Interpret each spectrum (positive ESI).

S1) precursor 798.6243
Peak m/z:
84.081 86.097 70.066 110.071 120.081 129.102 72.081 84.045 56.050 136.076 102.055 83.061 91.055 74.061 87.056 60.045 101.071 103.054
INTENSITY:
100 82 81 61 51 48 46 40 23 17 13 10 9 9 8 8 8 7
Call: Small ions: 120.081 C8H10N+, 110.071 C5H8N3+, 103.054 C8H7+, 102.055 C4H8NO2+, 101.071 C4H9N2O+, 91.055 C7H7+, 87.056 C3H7N2O+, 86.097 C5H12N+, 84.081 C5H10N+, 84.045 C4H6NO+, 83.061 C4H7N2+, 74.061 C3H8NO+, 72.081 C4H10N+, 70.066 C4H8N+, 60.045 C2H6NO+, 56.050 C3H6N+. Retention time: 2.5 min.

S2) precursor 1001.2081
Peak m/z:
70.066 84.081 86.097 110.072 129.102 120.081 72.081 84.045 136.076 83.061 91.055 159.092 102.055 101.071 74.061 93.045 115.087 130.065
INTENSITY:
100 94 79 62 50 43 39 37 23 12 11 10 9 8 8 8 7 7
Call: Small ions: 159.092 C10H11N2+, 130.065 C9H8N+, 120.081 C8H10N+, 115.087 C5H11N2O+, 102.055 C4H8NO2+, 101.071 C4H9N2O+, 93.045 C5H5N2+, 91.055 C7H7+, 86.097 C5H12N+, 84.081 C5H10N+, 84.045 C4H6NO+, 83.061 C4H7N2+, 74.061 C3H8NO+, 72.081 C4H10N+, 70.066 C4H8N+. Retention time: 2.6 min.

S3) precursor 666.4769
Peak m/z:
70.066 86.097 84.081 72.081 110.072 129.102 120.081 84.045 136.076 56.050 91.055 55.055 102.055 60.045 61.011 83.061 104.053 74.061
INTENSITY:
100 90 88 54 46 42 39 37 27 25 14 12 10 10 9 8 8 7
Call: Ranked ion formulas (unconfirmed): C35H64N5O7+ (94% of fragment height). Small ions: 120.081 C8H10N+, 102.055 C4H8NO2+, 91.055 C7H7+, 86.097 C5H12N+, 84.081 C5H10N+, 84.045 C4H6NO+, 83.061 C4H7N2+, 74.061 C3H8NO+, 72.081 C4H10N+, 70.066 C4H8N+, 60.045 C2H6NO+, 56.050 C3H6N+, 55.055 C4H7+. Retention time: 2.5 min.

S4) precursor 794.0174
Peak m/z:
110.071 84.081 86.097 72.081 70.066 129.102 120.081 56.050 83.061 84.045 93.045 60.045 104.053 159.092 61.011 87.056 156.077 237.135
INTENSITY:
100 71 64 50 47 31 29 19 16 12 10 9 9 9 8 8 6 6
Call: Small ions: 159.092 C10H11N2+, 156.077 C6H10N3O2+, 120.081 C8H10N+, 110.071 C5H8N3+, 93.045 C5H5N2+, 87.056 C3H7N2O+, 86.097 C5H12N+, 84.081 C5H10N+, 84.045 C4H6NO+, 83.061 C4H7N2+, 72.081 C4H10N+, 70.066 C4H8N+, 60.045 C2H6NO+, 56.050 C3H6N+. Retention time: 2.5 min.

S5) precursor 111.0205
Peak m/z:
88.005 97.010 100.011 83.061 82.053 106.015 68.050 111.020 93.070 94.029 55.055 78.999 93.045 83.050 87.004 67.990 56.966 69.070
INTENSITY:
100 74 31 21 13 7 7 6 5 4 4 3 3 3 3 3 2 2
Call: Not annotated. Retention time: 2.4 min.

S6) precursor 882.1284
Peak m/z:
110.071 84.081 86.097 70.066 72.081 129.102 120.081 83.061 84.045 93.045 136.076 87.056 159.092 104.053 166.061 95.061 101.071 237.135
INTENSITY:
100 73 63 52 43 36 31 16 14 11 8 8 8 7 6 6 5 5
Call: Small ions: 159.092 C10H11N2+, 120.081 C8H10N+, 110.071 C5H8N3+, 101.071 C4H9N2O+, 95.061 C5H7N2+, 93.045 C5H5N2+, 87.056 C3H7N2O+, 86.097 C5H12N+, 84.081 C5H10N+, 84.045 C4H6NO+, 83.061 C4H7N2+, 72.081 C4H10N+, 70.066 C4H8N+. Retention time: 2.5 min.

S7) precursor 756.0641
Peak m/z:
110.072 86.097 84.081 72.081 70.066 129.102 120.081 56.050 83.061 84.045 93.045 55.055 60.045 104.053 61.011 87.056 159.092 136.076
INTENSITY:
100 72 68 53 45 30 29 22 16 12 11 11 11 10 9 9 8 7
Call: Small ions: 159.092 C10H11N2+, 120.081 C8H10N+, 110.072 C5H8N3+, 93.045 C5H5N2+, 87.056 C3H7N2O+, 86.097 C5H12N+, 84.081 C5H10N+, 84.045 C4H6NO+, 83.061 C4H7N2+, 72.081 C4H10N+, 70.066 C4H8N+, 60.045 C2H6NO+, 56.050 C3H6N+, 55.055 C4H7+. Retention time: 2.5 min.

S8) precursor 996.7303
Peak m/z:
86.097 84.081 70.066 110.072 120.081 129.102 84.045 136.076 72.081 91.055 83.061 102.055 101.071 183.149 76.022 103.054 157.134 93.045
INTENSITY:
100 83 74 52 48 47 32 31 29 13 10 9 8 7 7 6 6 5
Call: Small ions: 120.081 C8H10N+, 110.072 C5H8N3+, 103.054 C8H7+, 102.055 C4H8NO2+, 101.071 C4H9N2O+, 93.045 C5H5N2+, 91.055 C7H7+, 86.097 C5H12N+, 84.081 C5H10N+, 84.045 C4H6NO+, 83.061 C4H7N2+, 72.081 C4H10N+, 70.066 C4H8N+. Retention time: 2.5 min.

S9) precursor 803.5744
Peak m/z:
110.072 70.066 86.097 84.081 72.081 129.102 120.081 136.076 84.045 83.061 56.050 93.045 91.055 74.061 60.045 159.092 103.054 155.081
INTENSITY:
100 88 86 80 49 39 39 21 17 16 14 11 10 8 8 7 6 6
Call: Small ions: 159.092 C10H11N2+, 120.081 C8H10N+, 110.072 C5H8N3+, 103.054 C8H7+, 93.045 C5H5N2+, 91.055 C7H7+, 86.097 C5H12N+, 84.081 C5H10N+, 84.045 C4H6NO+, 83.061 C4H7N2+, 74.061 C3H8NO+, 72.081 C4H10N+, 70.066 C4H8N+, 60.045 C2H6NO+, 56.050 C3H6N+. Retention time: 2.5 min.

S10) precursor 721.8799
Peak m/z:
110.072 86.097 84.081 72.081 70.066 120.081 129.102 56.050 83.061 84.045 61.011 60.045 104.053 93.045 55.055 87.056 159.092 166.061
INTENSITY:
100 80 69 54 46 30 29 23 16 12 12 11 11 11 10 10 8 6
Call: Small ions: 159.092 C10H11N2+, 120.081 C8H10N+, 110.072 C5H8N3+, 93.045 C5H5N2+, 87.056 C3H7N2O+, 86.097 C5H12N+, 84.081 C5H10N+, 84.045 C4H6NO+, 83.061 C4H7N2+, 72.081 C4H10N+, 70.066 C4H8N+, 60.045 C2H6NO+, 56.050 C3H6N+, 55.055 C4H7+. Retention time: 2.5 min.

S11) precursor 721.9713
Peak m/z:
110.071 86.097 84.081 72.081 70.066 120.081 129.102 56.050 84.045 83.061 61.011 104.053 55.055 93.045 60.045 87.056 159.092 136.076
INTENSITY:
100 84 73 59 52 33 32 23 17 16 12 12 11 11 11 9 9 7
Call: Small ions: 159.092 C10H11N2+, 120.081 C8H10N+, 110.071 C5H8N3+, 93.045 C5H5N2+, 87.056 C3H7N2O+, 86.097 C5H12N+, 84.081 C5H10N+, 84.045 C4H6NO+, 83.061 C4H7N2+, 72.081 C4H10N+, 70.066 C4H8N+, 60.045 C2H6NO+, 56.050 C3H6N+, 55.055 C4H7+. Retention time: 2.5 min.

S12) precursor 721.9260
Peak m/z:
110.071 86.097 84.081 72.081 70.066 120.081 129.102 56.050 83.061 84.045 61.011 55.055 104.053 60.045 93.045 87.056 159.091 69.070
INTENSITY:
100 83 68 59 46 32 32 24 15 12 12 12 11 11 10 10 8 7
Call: Small ions: 159.091 C10H11N2+, 120.081 C8H10N+, 110.071 C5H8N3+, 93.045 C5H5N2+, 87.056 C3H7N2O+, 86.097 C5H12N+, 84.081 C5H10N+, 84.045 C4H6NO+, 83.061 C4H7N2+, 72.081 C4H10N+, 70.066 C4H8N+, 69.070 C5H9+, 60.045 C2H6NO+, 56.050 C3H6N+, 55.055 C4H7+. Retention time: 2.5 min.

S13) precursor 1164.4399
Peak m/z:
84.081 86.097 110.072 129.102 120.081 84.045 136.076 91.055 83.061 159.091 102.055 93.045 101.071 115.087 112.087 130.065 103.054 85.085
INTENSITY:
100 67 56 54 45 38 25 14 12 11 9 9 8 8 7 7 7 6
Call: Small ions: 130.065 C9H8N+, 120.081 C8H10N+, 115.087 C5H11N2O+, 110.072 C5H8N3+, 103.054 C8H7+, 102.055 C4H8NO2+, 101.071 C4H9N2O+, 93.045 C5H5N2+, 91.055 C7H7+, 86.097 C5H12N+, 84.081 C5H10N+, 84.045 C4H6NO+, 83.061 C4H7N2+. Retention time: 2.5 min.

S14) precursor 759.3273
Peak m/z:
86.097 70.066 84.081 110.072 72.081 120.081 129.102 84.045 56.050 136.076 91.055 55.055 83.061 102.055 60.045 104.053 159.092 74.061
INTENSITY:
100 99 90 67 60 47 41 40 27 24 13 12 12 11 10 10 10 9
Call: Small ions: 159.092 C10H11N2+, 120.081 C8H10N+, 102.055 C4H8NO2+, 91.055 C7H7+, 86.097 C5H12N+, 84.081 C5H10N+, 84.045 C4H6NO+, 83.061 C4H7N2+, 74.061 C3H8NO+, 72.081 C4H10N+, 70.066 C4H8N+, 60.045 C2H6NO+, 56.050 C3H6N+, 55.055 C4H7+. Retention time: 2.6 min.

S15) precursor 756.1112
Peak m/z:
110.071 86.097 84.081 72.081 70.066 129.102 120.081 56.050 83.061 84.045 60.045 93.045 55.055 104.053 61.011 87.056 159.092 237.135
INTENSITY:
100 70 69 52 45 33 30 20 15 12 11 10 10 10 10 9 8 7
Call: Small ions: 159.092 C10H11N2+, 120.081 C8H10N+, 110.071 C5H8N3+, 93.045 C5H5N2+, 87.056 C3H7N2O+, 86.097 C5H12N+, 84.081 C5H10N+, 84.045 C4H6NO+, 83.061 C4H7N2+, 72.081 C4H10N+, 70.066 C4H8N+, 60.045 C2H6NO+, 56.050 C3H6N+, 55.055 C4H7+. Retention time: 2.5 min.

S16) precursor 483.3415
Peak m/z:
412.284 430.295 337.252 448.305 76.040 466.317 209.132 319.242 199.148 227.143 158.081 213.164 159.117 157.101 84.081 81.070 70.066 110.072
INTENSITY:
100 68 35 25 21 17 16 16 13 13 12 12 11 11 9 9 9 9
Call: [M+NH4]+ of C26H43NO6; best candidate, uncertain: glycocholic acid, CC(CCC(=O)NCC(=O)O)C1CCC2C3C(O)CC4CC(O)CCC4(C)C3CC(O)C12C. Class: Steroids and steroid derivatives. Confidence 0.69. Retention time: 2.6 min.
Possible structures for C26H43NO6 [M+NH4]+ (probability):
  glycocholic acid, CC(CCC(=O)NCC(=O)O)C1CCC2C3C(O)CC4CC(O)CCC4(C)C3CC(O)C12C 0.69
  glycohyocholic acid, CC(CCC(=O)NCC(=O)O)C1CCC2C3C(O)C(O)C4CC(O)CCC4(C)C3CCC12C 0.06
  CC(CCC(=O)NCC(=O)O)C1CCC2C3(O)CCC4CC(O)CCC4(C)C3CC(O)C12C 0.03
  other 0.22
Fragment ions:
  466.317 C26H44NO6+
  448.305 C26H42NO5+
  430.295 C26H40NO4+
  412.284 C26H38NO3+
  337.252 C24H33O+
  319.242 C24H31+
  227.143 C16H19O+
  213.164 C16H21+
  209.132 C16H17+
  199.148 C15H19+
  159.117 C12H15+
  158.081 C7H12NO3+
  157.101 C12H13+
  84.081 C5H10N+
  81.070 C6H9+
  76.040 C2H6NO2+
  70.066 C4H8N+

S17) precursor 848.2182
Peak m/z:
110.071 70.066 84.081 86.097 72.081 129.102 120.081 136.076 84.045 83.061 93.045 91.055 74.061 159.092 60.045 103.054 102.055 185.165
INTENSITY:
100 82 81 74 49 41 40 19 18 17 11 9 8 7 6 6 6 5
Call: Small ions: 159.092 C10H11N2+, 120.081 C8H10N+, 110.071 C5H8N3+, 103.054 C8H7+, 102.055 C4H8NO2+, 93.045 C5H5N2+, 91.055 C7H7+, 86.097 C5H12N+, 84.081 C5H10N+, 84.045 C4H6NO+, 83.061 C4H7N2+, 74.061 C3H8NO+, 72.081 C4H10N+, 70.066 C4H8N+, 60.045 C2H6NO+. Retention time: 2.5 min.

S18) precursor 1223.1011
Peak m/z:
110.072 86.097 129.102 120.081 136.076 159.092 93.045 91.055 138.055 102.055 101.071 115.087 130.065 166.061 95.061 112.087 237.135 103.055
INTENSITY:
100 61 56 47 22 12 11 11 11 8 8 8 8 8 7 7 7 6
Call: Small ions: 159.092 C10H11N2+, 130.065 C9H8N+, 120.081 C8H10N+, 115.087 C5H11N2O+, 103.055 C8H7+, 102.055 C4H8NO2+, 101.071 C4H9N2O+, 95.061 C5H7N2+, 93.045 C5H5N2+, 91.055 C7H7+, 86.097 C5H12N+. Retention time: 2.6 min.

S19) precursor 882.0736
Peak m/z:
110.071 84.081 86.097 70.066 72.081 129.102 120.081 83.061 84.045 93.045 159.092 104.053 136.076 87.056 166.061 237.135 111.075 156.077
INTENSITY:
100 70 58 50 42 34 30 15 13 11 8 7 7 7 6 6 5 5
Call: Small ions: 159.092 C10H11N2+, 156.077 C6H10N3O2+, 120.081 C8H10N+, 110.071 C5H8N3+, 93.045 C5H5N2+, 87.056 C3H7N2O+, 86.097 C5H12N+, 84.081 C5H10N+, 84.045 C4H6NO+, 83.061 C4H7N2+, 72.081 C4H10N+, 70.066 C4H8N+. Retention time: 2.5 min.

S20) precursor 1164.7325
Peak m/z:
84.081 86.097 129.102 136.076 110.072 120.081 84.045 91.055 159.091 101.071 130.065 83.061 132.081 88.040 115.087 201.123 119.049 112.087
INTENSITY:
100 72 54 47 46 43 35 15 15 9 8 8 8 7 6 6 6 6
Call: Small ions: 159.091 C10H11N2+, 132.081 C9H10N+, 130.065 C9H8N+, 120.081 C8H10N+, 115.087 C5H11N2O+, 112.087 C5H10N3+, 110.072 C5H8N3+, 101.071 C4H9N2O+, 91.055 C7H7+, 88.040 C3H6NO2+, 86.097 C5H12N+, 84.081 C5H10N+, 84.045 C4H6NO+, 83.061 C4H7N2+. Retention time: 2.4 min.

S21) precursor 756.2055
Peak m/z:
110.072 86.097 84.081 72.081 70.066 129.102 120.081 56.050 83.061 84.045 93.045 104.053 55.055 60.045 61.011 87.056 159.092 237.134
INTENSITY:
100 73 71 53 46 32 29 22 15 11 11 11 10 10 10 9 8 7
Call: Small ions: 159.092 C10H11N2+, 120.081 C8H10N+, 110.072 C5H8N3+, 93.045 C5H5N2+, 87.056 C3H7N2O+, 86.097 C5H12N+, 84.081 C5H10N+, 84.045 C4H6NO+, 83.061 C4H7N2+, 72.081 C4H10N+, 70.066 C4H8N+, 60.045 C2H6NO+, 56.050 C3H6N+, 55.055 C4H7+. Retention time: 2.5 min.

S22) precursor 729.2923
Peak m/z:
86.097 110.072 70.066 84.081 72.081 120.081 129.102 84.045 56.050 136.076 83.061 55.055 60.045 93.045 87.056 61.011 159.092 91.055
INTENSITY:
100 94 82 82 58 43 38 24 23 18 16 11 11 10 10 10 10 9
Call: Small ions: 159.092 C10H11N2+, 120.081 C8H10N+, 110.072 C5H8N3+, 93.045 C5H5N2+, 91.055 C7H7+, 87.056 C3H7N2O+, 86.097 C5H12N+, 84.081 C5H10N+, 84.045 C4H6NO+, 83.061 C4H7N2+, 72.081 C4H10N+, 70.066 C4H8N+, 60.045 C2H6NO+, 56.050 C3H6N+, 55.055 C4H7+. Retention time: 2.5 min.

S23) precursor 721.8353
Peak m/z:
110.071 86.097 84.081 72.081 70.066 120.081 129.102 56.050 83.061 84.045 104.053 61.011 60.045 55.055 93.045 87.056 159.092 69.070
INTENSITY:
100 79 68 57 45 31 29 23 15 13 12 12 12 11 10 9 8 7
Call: Small ions: 159.092 C10H11N2+, 120.081 C8H10N+, 110.071 C5H8N3+, 93.045 C5H5N2+, 87.056 C3H7N2O+, 86.097 C5H12N+, 84.081 C5H10N+, 84.045 C4H6NO+, 83.061 C4H7N2+, 72.081 C4H10N+, 70.066 C4H8N+, 69.070 C5H9+, 60.045 C2H6NO+, 56.050 C3H6N+, 55.055 C4H7+. Retention time: 2.5 min.

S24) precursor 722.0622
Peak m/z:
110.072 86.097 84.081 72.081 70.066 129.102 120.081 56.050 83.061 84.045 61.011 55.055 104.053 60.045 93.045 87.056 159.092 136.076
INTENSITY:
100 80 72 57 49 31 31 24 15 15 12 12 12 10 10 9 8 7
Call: Small ions: 159.092 C10H11N2+, 120.081 C8H10N+, 93.045 C5H5N2+, 87.056 C3H7N2O+, 86.097 C5H12N+, 84.081 C5H10N+, 84.045 C4H6NO+, 83.061 C4H7N2+, 72.081 C4H10N+, 70.066 C4H8N+, 60.045 C2H6NO+, 56.050 C3H6N+, 55.055 C4H7+. Retention time: 2.6 min.

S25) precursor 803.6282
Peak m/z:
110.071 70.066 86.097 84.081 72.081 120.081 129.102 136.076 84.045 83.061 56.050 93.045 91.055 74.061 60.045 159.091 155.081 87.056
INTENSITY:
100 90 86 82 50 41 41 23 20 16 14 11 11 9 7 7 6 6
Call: Small ions: 159.091 C10H11N2+, 120.081 C8H10N+, 110.071 C5H8N3+, 93.045 C5H5N2+, 91.055 C7H7+, 87.056 C3H7N2O+, 86.097 C5H12N+, 84.081 C5H10N+, 84.045 C4H6NO+, 83.061 C4H7N2+, 74.061 C3H8NO+, 72.081 C4H10N+, 70.066 C4H8N+, 60.045 C2H6NO+, 56.050 C3H6N+. Retention time: 2.5 min.

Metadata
Organism or sample type: Golden Syrian hamster
MS platform: Q Exactive Plus
Preparation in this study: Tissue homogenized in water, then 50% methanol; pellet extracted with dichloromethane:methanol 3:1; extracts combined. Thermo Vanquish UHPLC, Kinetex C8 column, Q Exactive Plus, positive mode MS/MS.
Sample metadata: method: C8 column, positive mode, Q Exactive Plus; treatment: antibiotics; material: gut; health: infected with Leishmania donovani
Study: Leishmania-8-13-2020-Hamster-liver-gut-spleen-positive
